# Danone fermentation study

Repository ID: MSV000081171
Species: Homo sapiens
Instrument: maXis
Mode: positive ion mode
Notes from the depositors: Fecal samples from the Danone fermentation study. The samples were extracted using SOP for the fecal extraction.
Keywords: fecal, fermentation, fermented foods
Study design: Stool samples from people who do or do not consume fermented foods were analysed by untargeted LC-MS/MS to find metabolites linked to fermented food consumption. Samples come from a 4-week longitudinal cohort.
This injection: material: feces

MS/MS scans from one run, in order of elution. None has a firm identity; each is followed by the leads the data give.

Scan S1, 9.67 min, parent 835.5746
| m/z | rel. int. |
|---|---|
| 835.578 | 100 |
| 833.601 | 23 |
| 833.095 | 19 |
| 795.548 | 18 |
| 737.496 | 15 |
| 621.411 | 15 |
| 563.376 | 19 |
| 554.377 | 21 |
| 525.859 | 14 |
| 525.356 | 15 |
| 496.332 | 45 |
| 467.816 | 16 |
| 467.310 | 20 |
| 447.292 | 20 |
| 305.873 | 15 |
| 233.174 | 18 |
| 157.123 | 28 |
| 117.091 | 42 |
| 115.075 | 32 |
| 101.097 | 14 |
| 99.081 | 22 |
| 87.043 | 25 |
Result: By mass alone: 157.123 C9H17O2+, 101.097 C6H13O+. No confident formula. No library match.

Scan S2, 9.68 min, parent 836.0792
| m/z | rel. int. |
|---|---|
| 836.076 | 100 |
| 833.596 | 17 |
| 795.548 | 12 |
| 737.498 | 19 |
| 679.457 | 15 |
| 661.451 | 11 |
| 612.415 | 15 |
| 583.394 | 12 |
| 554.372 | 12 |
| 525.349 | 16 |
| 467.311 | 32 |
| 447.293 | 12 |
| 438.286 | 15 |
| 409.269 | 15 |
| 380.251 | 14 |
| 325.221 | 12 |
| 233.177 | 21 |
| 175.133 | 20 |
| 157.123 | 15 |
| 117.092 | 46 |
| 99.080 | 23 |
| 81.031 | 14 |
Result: By mass alone: 157.123 C9H17O2+, 117.092 C6H13O2+. No confident formula. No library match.

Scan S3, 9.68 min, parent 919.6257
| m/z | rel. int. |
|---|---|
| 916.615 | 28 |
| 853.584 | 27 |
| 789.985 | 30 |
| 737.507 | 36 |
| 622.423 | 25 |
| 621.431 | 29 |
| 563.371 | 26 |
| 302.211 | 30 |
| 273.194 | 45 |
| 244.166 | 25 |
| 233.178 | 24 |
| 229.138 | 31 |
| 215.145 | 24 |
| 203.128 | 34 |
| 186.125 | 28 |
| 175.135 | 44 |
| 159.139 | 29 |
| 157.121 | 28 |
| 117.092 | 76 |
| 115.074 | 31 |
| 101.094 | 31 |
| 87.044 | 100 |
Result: By mass alone: 159.139 C9H19O2+, 117.092 C6H13O2+, 87.044 C4H7O2+. No confident formula. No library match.

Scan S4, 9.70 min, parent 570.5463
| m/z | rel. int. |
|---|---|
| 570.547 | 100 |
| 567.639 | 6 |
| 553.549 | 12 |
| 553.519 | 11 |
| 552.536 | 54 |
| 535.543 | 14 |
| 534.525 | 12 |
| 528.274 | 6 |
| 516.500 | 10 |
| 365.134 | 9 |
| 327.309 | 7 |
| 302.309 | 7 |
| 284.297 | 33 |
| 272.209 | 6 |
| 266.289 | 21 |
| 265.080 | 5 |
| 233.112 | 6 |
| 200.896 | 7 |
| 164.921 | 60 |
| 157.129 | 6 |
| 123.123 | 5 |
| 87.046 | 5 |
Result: Best ion formula, uncertain: C35H72NO4+.

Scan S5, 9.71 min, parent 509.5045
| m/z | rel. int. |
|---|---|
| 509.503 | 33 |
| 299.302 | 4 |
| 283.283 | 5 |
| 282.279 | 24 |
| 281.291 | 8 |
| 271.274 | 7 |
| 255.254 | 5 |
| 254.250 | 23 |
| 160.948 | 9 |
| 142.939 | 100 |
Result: Composition C32H65N2O2+; not identified further. This scan alone may not settle the call. Some main peaks are unassigned, so the spectrum may be mixed.

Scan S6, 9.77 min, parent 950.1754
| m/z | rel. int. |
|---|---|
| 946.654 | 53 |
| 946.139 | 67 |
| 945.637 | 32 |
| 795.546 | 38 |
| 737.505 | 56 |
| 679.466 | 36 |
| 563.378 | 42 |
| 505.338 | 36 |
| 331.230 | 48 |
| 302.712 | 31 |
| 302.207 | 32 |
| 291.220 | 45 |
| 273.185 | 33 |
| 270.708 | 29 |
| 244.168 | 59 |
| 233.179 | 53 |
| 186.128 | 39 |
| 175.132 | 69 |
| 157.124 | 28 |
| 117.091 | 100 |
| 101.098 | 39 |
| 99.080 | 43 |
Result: By mass alone: 157.124 C9H17O2+. No confident formula. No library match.

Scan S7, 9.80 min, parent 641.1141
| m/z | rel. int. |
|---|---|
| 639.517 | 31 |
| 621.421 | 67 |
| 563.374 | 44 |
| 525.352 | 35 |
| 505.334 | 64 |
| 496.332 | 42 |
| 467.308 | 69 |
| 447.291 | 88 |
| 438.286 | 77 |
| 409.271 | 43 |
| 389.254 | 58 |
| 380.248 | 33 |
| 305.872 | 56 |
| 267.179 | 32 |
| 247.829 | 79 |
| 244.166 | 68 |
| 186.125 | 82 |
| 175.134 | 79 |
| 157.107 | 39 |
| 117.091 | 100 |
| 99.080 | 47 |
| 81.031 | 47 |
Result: Best ion formula, uncertain: C30H25O16+. This scan alone may not settle the call. Some main peaks are unassigned, so the spectrum may be mixed.

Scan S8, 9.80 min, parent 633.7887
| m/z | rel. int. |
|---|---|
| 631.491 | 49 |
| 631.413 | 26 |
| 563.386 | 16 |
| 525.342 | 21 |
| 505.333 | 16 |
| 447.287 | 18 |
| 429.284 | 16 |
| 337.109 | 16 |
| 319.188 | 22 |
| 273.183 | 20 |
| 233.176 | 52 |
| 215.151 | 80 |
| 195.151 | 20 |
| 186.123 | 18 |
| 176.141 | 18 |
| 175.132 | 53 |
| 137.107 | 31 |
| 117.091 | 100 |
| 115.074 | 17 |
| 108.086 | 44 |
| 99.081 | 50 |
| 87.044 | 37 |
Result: By mass alone: 99.081 C6H11O+, 87.044 C4H7O2+. No confident formula. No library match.

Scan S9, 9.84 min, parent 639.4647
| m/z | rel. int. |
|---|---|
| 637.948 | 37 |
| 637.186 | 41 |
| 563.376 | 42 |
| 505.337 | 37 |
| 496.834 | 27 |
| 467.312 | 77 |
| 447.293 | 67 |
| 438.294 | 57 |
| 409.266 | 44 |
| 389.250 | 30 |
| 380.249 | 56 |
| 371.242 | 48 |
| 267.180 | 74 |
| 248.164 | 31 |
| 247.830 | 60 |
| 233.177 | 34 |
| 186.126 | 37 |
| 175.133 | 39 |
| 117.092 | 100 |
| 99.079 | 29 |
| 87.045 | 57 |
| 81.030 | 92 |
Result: By mass alone: 117.092 C6H13O2+, 87.045 C4H7O2+. No confident formula. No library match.

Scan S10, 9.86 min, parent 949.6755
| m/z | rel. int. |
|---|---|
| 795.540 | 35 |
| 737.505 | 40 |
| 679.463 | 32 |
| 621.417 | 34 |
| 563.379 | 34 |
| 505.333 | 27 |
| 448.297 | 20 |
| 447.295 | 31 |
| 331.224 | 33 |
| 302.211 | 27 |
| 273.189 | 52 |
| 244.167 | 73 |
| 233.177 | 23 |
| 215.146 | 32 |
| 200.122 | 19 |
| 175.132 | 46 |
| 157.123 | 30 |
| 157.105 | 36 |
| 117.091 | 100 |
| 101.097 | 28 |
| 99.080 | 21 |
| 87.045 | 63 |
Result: By mass alone: 157.123 C9H17O2+, 101.097 C6H13O+, 87.045 C4H7O2+. No confident formula. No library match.

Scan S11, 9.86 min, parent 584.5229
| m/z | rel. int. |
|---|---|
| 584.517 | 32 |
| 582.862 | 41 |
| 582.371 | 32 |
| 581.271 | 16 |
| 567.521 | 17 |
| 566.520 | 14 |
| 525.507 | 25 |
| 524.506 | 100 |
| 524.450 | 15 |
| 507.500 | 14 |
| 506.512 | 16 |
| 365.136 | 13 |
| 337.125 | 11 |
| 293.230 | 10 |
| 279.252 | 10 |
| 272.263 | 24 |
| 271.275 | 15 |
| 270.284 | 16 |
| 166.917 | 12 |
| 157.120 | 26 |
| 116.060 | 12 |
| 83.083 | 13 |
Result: Best ion formula, uncertain: C35H70NO5+. This scan alone may not settle the call.

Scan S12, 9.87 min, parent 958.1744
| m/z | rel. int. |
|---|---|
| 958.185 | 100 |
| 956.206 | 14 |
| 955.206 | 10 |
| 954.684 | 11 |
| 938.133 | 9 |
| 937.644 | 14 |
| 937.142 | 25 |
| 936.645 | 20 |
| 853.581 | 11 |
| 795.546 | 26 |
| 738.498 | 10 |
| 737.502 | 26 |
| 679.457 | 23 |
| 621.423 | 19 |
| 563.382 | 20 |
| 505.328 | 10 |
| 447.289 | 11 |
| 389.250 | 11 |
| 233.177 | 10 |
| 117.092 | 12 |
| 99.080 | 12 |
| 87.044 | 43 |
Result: By mass alone: 117.092 C6H13O2+, 87.044 C4H7O2+. No confident formula. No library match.

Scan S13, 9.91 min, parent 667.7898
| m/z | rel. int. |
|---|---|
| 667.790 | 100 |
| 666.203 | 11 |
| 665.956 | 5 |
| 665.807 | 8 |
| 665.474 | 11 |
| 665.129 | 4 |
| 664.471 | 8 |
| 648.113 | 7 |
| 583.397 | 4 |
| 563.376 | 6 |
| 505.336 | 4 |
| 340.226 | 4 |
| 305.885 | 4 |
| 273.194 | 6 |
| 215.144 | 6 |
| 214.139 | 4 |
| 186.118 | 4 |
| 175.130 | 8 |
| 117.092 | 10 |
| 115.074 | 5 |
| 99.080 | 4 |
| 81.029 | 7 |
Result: Likely inorganic or metal-containing ion. This scan alone may not settle the call.

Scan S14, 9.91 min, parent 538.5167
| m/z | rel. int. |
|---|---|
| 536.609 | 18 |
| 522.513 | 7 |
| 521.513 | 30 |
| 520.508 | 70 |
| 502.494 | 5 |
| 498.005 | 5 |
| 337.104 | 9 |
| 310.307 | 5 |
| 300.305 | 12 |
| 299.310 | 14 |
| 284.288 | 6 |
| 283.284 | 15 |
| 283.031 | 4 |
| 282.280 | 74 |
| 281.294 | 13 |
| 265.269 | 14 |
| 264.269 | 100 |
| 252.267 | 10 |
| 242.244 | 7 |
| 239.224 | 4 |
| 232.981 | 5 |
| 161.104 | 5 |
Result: Tentatively the lipid Cer 34:1;O2 (C34H67NO3, [M+H]+). This scan alone may not settle the call.
Assigned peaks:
m/z 520.508 C34H66NO2+ (H2O lost)
m/z 282.280 C18H36NO+
m/z 264.269 C18H34N+

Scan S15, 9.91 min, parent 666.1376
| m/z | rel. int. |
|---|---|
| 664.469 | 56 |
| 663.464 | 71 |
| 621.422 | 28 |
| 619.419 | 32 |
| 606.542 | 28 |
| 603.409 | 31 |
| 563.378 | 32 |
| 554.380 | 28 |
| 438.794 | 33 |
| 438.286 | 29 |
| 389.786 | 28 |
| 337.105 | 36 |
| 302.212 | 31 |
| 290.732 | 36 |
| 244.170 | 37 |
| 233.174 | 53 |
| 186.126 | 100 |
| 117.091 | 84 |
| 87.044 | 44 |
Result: Best ion formula, uncertain: C21H30N7O14P2+. This scan alone may not settle the call.
